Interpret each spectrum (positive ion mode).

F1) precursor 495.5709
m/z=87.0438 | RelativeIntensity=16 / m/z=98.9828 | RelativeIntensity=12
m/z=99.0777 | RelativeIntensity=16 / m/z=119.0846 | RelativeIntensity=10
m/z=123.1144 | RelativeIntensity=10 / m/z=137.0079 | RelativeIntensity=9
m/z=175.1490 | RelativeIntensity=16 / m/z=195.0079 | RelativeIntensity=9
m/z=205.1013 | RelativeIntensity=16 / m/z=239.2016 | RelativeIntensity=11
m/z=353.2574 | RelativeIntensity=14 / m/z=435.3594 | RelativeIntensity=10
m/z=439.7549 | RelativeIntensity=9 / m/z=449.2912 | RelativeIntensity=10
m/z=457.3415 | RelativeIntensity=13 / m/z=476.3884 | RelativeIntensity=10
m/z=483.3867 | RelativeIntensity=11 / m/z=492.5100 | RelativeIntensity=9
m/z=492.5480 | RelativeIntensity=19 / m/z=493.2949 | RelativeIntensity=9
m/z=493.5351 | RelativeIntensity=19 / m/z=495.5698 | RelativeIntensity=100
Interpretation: Ion formula probably C34H72N+. What was isolated is the M+1 isotope of that ion. Eluted at 492 s.

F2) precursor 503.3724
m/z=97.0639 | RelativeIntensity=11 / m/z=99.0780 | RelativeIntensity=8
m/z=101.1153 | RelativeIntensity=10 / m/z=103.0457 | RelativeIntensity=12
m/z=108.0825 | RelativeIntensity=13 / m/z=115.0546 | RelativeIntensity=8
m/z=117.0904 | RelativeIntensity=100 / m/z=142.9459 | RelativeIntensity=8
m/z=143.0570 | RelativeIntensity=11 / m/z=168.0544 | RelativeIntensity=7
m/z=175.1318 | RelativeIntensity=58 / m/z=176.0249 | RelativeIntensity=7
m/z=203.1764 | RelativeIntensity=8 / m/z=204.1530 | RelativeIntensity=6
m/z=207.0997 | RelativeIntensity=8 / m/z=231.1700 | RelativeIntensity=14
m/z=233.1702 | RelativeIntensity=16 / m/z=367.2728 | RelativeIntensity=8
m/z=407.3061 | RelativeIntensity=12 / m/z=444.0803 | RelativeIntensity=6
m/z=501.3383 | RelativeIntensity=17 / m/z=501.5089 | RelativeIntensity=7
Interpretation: Ion formula probably C31H51O5+. This scan alone may not settle the call. Confidence 0.88. Eluted at 405 s.

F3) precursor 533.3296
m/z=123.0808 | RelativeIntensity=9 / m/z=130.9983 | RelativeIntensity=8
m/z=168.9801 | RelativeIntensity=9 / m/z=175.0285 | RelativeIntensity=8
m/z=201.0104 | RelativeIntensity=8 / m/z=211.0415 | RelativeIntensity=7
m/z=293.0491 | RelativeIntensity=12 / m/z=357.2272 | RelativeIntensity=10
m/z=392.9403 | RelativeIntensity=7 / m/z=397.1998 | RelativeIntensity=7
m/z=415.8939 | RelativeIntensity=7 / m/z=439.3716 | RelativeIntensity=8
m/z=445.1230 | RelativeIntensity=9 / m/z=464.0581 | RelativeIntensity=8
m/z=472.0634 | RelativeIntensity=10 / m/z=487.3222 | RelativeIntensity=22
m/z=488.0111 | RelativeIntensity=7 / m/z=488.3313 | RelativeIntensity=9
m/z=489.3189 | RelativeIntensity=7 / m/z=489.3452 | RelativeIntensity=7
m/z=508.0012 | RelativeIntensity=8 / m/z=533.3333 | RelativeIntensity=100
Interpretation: Mass differences fit CH2O2 to 487.3222. Low-mass fragments fit 123.0808 C8H11O+. Eluted at 299 s.

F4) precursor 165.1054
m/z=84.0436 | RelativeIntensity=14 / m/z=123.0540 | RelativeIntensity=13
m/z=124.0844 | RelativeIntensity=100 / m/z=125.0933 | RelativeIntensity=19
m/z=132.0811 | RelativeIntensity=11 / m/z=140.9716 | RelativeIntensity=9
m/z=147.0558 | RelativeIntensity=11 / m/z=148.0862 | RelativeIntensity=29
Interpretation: Unassigned. Eluted at 544 s.

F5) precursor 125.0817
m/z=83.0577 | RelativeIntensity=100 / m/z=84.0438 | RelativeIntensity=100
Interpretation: Ion formula probably C5H9N4+. This scan alone may not settle the call. Confidence 0.72. Eluted at 447 s.

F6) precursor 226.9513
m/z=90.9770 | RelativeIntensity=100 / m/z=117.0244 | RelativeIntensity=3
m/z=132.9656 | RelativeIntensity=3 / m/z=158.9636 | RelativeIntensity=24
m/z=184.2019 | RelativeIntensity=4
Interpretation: Likely salt cluster ion: C3H3O6Na4+. Confidence 0.97. Eluted at 630 s.

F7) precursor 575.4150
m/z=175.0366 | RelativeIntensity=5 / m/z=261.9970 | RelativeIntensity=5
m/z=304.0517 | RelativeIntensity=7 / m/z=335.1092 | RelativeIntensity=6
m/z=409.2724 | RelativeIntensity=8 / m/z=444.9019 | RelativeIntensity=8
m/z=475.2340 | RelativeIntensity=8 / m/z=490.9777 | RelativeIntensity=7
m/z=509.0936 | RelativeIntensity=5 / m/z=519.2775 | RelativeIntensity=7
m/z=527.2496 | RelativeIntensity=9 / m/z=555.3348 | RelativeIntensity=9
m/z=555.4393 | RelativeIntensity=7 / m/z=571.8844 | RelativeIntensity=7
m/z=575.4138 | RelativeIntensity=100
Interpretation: Ion formula probably C29H60NaO9+. Another ion of the same compound would help confirm this. Eluted at 407 s.

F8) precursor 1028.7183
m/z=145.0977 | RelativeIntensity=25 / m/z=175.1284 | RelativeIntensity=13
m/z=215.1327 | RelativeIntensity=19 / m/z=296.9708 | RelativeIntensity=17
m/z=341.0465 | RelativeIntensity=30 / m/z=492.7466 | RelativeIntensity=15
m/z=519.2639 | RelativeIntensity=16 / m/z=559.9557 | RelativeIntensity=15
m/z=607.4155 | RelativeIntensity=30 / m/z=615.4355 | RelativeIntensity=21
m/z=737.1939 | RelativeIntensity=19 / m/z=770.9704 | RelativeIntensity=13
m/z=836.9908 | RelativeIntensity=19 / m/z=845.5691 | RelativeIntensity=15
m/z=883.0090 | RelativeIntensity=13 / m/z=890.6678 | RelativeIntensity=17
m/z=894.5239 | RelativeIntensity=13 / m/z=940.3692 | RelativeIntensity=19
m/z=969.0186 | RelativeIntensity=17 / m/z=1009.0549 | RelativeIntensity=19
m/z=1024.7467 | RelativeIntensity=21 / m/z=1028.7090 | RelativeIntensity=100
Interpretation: Ion formula probably C56H103NO13P+. Eluted at 406 s.

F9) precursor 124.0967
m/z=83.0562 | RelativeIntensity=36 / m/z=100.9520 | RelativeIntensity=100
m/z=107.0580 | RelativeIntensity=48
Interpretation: Ion formula probably C4H14NO3+. Eluted at 627 s.

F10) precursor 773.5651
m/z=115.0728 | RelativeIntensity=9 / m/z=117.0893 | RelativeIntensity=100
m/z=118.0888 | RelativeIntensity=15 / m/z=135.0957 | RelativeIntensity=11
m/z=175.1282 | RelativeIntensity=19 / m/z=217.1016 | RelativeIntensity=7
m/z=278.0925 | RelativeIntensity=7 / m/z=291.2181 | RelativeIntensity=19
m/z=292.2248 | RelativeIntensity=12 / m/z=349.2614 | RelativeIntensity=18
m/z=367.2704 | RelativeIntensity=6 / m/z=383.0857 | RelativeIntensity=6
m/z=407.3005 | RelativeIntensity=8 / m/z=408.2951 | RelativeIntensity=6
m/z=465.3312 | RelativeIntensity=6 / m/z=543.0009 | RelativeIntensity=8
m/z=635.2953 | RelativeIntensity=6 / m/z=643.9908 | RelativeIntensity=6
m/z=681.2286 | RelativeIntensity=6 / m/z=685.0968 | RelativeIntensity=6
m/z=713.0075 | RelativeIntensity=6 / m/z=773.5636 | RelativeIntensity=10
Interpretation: Ion formula probably C39H81O14+. This scan alone may not settle the call. Some main peaks are unassigned, so the spectrum may be mixed. Eluted at 348 s.

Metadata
Acquired on: maXis
Study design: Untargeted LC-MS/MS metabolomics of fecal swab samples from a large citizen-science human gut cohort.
Run type: blank
Project: AmericanGut3K dataset
Repository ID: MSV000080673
